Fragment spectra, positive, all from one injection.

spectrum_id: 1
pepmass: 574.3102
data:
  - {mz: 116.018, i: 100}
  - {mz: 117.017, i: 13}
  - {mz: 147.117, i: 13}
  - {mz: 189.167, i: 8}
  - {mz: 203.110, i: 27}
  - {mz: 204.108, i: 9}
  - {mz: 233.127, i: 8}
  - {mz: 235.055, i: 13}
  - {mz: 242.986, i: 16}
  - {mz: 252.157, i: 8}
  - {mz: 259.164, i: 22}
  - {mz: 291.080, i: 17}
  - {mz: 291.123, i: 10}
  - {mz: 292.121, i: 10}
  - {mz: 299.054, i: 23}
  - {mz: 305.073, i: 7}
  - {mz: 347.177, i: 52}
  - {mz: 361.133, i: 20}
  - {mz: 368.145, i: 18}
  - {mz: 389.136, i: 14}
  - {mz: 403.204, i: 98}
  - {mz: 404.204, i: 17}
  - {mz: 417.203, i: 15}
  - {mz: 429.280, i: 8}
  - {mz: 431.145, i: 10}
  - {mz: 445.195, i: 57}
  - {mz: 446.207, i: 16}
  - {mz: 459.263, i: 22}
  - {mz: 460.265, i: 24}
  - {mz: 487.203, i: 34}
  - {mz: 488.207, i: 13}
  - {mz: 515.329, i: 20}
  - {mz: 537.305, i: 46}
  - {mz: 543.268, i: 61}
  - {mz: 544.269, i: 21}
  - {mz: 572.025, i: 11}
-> Mass differences fit CH5N to 543.268. Low-mass fragments fit 147.117 C11H15+. It comes off at 10.3 min.

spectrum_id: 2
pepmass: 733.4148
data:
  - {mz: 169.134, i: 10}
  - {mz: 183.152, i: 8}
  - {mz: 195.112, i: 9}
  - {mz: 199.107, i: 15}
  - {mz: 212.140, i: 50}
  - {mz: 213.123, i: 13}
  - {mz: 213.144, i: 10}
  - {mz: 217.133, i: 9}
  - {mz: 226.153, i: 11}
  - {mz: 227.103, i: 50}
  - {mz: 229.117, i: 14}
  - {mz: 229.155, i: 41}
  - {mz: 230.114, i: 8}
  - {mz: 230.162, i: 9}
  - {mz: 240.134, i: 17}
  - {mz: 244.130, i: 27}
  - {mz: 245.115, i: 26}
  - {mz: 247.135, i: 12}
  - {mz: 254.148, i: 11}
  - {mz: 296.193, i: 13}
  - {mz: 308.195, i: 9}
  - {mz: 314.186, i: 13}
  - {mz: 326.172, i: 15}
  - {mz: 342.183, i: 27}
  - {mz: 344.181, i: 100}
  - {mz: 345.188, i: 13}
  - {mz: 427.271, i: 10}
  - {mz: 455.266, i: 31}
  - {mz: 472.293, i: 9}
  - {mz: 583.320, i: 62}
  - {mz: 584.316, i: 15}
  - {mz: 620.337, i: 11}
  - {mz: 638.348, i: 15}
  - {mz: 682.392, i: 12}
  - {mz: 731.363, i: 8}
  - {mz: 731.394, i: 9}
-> Low-mass fragments fit 169.134 C9H17N2O+. It comes off at 6.1 min.

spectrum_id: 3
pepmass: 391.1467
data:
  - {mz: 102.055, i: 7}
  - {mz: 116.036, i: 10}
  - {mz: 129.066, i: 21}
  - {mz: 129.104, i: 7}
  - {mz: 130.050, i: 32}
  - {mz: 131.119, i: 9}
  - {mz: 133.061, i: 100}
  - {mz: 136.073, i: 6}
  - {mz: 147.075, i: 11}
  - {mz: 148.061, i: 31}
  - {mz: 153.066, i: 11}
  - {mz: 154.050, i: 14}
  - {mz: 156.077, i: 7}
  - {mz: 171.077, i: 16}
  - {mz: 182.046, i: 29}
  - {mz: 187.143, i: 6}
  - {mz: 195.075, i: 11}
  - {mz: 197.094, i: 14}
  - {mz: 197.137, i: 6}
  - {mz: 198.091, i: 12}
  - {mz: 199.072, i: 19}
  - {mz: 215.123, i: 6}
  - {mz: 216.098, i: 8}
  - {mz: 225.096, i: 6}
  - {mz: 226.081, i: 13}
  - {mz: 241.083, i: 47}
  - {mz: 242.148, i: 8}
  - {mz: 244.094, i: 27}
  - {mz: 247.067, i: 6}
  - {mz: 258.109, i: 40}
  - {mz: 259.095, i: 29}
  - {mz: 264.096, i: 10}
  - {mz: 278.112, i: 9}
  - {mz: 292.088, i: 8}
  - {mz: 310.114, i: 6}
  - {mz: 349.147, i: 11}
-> Tentatively Glu-Glu-Asn, NC(=O)CC(NC(=O)C(CCC(=O)O)NC(=O)C(N)CCC(=O)O)C(=O)O or a related isomer (C14H22N4O9, [M+H]+). It comes off at 1.7 min.

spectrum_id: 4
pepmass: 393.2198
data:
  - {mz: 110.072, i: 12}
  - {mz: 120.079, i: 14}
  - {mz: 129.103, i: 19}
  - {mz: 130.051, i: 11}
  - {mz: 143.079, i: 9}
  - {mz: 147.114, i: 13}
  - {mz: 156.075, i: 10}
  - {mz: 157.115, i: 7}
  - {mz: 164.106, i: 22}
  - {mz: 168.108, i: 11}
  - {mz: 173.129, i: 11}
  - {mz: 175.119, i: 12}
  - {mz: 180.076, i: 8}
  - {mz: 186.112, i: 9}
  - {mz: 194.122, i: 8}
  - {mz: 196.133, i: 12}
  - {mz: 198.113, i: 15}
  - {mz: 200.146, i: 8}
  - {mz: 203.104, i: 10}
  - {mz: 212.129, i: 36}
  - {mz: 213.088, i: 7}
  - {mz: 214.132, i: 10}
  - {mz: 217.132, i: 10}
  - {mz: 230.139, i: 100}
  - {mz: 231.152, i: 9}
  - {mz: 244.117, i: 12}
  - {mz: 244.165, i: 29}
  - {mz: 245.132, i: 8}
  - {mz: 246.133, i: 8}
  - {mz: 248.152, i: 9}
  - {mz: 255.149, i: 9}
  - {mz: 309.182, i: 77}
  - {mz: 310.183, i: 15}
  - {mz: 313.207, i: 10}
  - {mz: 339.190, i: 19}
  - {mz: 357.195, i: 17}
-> Low-mass fragments fit 173.129 C8H17N2O2+, 129.103 C6H13N2O+. It comes off at 3.3 min.

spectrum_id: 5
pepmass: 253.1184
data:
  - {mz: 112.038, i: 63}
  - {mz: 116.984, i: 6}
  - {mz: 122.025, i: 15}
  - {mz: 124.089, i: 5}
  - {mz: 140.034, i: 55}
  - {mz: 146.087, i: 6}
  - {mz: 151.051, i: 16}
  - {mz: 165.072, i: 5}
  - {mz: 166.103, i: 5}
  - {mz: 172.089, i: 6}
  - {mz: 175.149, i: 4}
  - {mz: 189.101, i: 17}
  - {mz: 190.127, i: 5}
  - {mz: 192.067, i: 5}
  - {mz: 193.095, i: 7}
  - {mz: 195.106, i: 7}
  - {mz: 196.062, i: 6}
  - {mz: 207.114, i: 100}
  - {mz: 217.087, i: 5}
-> Mass differences fit CH2O2 to 207.114. Low-mass fragments fit 140.034 C6H6NO3+. It comes off at 7.9 min.

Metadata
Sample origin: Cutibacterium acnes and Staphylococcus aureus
Acquired on: maXis
Strain: KPA171202 and JE2
Extract: methanol-water (4:1)
Medium: BHI with XAD16
Material: culture XAD16 extract
Setting: anaerobic
Treatment: coculture
Method: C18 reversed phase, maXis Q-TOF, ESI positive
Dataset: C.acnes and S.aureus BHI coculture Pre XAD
